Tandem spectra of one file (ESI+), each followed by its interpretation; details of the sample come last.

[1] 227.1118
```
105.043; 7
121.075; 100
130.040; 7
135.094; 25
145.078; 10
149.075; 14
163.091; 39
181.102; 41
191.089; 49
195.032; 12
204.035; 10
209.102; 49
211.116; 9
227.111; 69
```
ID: Mass differences fit 2 H2O to 191.089. By mass alone: 121.075 C7H9N2+. No confident formula. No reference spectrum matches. Retention time: 2.4 min.

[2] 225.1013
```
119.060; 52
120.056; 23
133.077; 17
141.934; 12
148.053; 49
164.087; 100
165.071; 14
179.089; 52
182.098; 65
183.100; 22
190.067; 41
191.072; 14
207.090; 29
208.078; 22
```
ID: Mass differences fit H2O to 207.090. By mass alone: 119.060 C7H7N2+. No confident formula. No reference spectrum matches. Retention time: 2.5 min.

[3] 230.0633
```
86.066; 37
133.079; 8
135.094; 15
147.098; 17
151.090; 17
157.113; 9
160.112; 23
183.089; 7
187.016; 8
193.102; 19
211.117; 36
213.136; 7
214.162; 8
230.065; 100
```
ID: No confident formula. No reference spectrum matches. Retention time: 2.5 min.

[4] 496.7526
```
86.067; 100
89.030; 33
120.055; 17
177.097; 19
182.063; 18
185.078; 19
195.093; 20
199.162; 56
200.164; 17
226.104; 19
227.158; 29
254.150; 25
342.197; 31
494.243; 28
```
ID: By mass alone: 120.055 C6H6N3+. No confident formula. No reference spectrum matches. Retention time: 2.5 min.

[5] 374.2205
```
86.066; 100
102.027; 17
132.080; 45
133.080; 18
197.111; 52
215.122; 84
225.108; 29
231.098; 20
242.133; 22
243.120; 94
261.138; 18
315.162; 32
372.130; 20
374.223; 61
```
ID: By mass alone: 132.080 C9H10N+. No confident formula. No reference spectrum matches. Retention time: 2.5 min.

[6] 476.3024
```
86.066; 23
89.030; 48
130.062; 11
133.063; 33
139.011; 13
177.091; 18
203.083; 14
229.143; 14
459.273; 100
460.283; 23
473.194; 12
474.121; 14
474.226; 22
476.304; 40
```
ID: Tentative composition C27H42NO6+. This scan alone may not settle the call. Retention time: 2.6 min.

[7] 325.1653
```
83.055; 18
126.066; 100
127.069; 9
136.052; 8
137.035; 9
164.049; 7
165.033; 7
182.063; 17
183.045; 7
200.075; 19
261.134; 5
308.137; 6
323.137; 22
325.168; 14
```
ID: Ranked ion formulas (unconfirmed): C11H26N4O5P+, score 0.10. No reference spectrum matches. Retention time: 2.7 min.

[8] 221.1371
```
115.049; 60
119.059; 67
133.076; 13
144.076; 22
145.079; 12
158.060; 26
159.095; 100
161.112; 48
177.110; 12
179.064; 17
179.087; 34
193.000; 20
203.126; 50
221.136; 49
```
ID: Mass differences fit H2O to 203.126. By mass alone: 144.076 C5H10N3O2+. No confident formula. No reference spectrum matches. Retention time: 2.7 min.

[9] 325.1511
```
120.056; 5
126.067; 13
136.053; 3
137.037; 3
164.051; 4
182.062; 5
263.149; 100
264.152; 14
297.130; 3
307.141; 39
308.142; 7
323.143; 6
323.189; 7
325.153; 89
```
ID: Ranked ion formulas (unconfirmed): C14H21N4O5+, score 0.49. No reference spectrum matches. Retention time: 2.7 min.

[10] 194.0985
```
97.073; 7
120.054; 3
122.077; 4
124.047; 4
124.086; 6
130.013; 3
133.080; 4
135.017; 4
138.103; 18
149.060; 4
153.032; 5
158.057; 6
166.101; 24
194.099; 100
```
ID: By mass alone: 124.086 C6H10N3+. No confident formula. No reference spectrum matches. Retention time: 2.7 min.

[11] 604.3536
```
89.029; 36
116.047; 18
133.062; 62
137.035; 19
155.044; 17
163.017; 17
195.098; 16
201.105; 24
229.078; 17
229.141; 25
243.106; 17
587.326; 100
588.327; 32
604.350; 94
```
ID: Mass differences fit NH3 to 587.326. By mass alone: 155.044 C6H7N2O3+. No confident formula. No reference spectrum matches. Retention time: 2.7 min.

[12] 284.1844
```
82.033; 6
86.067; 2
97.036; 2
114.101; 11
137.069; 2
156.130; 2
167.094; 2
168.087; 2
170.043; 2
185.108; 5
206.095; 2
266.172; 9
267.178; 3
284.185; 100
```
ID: Mass differences fit H2O to 266.172. No confident formula. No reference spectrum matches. Retention time: 2.8 min.

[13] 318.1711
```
86.067; 22
132.057; 49 "C9H8O+•"
142.042; 11 "C10H6O+•"
143.049; 19 "C10H7O+"
159.070; 100
180.080; 16
195.094; 10
208.999; 10
237.060; 12
283.074; 11
301.142; 86 "C18H21O4+ loss of NH3"
302.150; 22 "C18H22O4+•"
316.132; 14
318.172; 42 "C18H24NO4+ precursor"
```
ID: Tentative composition C18H24NO4+. Retention time: 2.8 min.

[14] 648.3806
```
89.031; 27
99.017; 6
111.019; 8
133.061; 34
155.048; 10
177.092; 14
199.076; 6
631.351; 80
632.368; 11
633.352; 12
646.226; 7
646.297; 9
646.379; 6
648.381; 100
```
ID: Mass differences fit NH3 to 631.351. By mass alone: 111.019 C4H3N2O2+. No confident formula. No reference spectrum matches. Retention time: 2.8 min.

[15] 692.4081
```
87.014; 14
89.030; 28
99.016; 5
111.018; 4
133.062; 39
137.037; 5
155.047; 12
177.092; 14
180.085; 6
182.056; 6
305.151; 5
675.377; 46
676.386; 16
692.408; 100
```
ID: Mass differences fit NH3 to 675.377. No confident formula. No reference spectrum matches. Retention time: 2.9 min.

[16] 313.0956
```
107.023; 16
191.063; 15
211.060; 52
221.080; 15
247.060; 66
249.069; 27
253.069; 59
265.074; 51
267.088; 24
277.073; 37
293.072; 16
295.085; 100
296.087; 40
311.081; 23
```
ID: Mass differences fit 2 H2O to 277.073, CH2O2 to 267.088. No confident formula. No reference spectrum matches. Retention time: 2.9 min.

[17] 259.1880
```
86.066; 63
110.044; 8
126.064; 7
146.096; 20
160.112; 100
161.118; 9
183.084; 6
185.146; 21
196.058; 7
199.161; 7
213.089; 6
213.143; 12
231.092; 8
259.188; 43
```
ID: No confident formula. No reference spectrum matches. Retention time: 2.9 min.

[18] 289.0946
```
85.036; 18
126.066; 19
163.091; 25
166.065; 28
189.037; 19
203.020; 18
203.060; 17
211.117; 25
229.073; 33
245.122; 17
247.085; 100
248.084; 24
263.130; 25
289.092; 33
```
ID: Tentative composition C13H13N4O4+. Retention time: 3.0 min.

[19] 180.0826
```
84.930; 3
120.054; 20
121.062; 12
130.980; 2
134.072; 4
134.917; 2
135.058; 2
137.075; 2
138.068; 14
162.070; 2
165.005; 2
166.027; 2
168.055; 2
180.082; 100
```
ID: No confident formula. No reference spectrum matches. Retention time: 3.0 min.

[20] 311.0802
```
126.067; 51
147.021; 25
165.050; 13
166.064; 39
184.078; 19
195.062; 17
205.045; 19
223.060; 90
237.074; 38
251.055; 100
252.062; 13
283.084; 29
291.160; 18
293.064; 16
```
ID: Mass differences fit CO to 283.084. No confident formula. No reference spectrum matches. Retention time: 3.0 min.

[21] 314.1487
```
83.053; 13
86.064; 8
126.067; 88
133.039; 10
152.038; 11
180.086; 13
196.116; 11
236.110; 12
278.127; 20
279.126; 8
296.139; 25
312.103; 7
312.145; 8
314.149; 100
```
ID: Mass differences fit 2 H2O to 278.127. No confident formula. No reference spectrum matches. Retention time: 3.0 min.

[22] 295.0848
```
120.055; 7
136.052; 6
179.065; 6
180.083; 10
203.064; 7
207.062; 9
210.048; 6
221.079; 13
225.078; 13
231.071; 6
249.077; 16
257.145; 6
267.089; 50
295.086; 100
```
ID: Mass differences fit CO to 267.089, CH2O2 to 249.077. By mass alone: 120.055 C6H6N3+. No confident formula. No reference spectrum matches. Retention time: 3.1 min.

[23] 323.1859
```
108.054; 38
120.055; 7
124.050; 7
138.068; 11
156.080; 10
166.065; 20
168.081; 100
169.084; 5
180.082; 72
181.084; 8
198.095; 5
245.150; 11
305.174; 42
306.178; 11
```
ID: Tentative composition C18H27O5+. Another ion of the same compound would help confirm this. Some main peaks are unassigned, so the spectrum may be mixed. Retention time: 3.1 min.

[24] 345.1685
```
116.042; 3
126.066; 4
178.063; 5
180.084; 6
190.064; 9
231.048; 5
258.061; 3
271.130; 3 "C15H20NaO3+ loss of C3H6O2"
273.138; 4
327.115; 3
327.157; 65 "C18H24NaO4+ loss of H2O"
328.158; 6
343.249; 3
345.169; 100 "C18H26NaO5+ precursor"
```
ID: Tentative composition C18H26NaO5+. Retention time: 3.1 min.
Ranked candidates for C18H26O5 [M+Na]+: Zeranol, CC1CCCC(O)CCCCCc2cc(O)cc(O)c2C(=O)O1: 0.17; something else: 0.83

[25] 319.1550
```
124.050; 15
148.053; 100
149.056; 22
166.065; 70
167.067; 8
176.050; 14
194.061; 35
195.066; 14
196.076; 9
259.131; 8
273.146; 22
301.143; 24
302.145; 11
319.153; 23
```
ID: Mass differences fit H2O to 301.143. By mass alone: 124.050 C5H6N3O+. No confident formula. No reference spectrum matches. Retention time: 3.2 min.

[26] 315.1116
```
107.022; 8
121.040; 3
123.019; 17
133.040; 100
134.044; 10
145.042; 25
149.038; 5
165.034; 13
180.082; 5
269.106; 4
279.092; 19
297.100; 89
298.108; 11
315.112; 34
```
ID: Mass differences fit H2O to 297.100. By mass alone: 123.019 C5H3N2O2+. Ranked ion formulas (unconfirmed): C14H20ClN2O4+, score 0.20; C13H20N2O5P+, score 0.12. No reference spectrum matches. Retention time: 3.2 min.

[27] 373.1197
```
126.065; 5
180.083; 5
239.053; 5
253.074; 12 "C15H11NO3+•"
271.082; 29 "C15H13NO4+•"
272.084; 5
281.067; 17 "C16H11NO4+•"
285.096; 5
313.096; 47 "C20H13N2O2+ loss of C2H4O2"
314.100; 5
355.109; 100 "C22H15N2O3+ loss of H2O"
356.114; 27
371.230; 4
373.120; 27 "C22H17N2O4+ precursor"
```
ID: Tentative composition C22H17N2O4+. Retention time: 3.3 min.

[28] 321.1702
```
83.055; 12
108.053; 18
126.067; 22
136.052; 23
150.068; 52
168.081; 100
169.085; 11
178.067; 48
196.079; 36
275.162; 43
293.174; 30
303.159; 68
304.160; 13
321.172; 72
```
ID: Mass differences fit H2O to 303.159, CO to 293.174, CH2O2 to 275.162. No confident formula. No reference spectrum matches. Retention time: 3.4 min.

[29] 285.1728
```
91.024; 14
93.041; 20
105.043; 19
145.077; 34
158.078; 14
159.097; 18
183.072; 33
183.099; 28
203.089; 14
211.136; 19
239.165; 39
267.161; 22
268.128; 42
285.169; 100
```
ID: Mass differences fit H2O to 267.161, CH2O2 to 239.165. No confident formula. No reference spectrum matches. Retention time: 3.4 min.

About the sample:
Sample origin: Homo sapiens
MS platform: maXis
Sample: material: feces on swab; treatment: storage in 95% ethanol
Project: 20200205 FecalKit LCMS Evaluation
Tags: fecal, swabs
Repository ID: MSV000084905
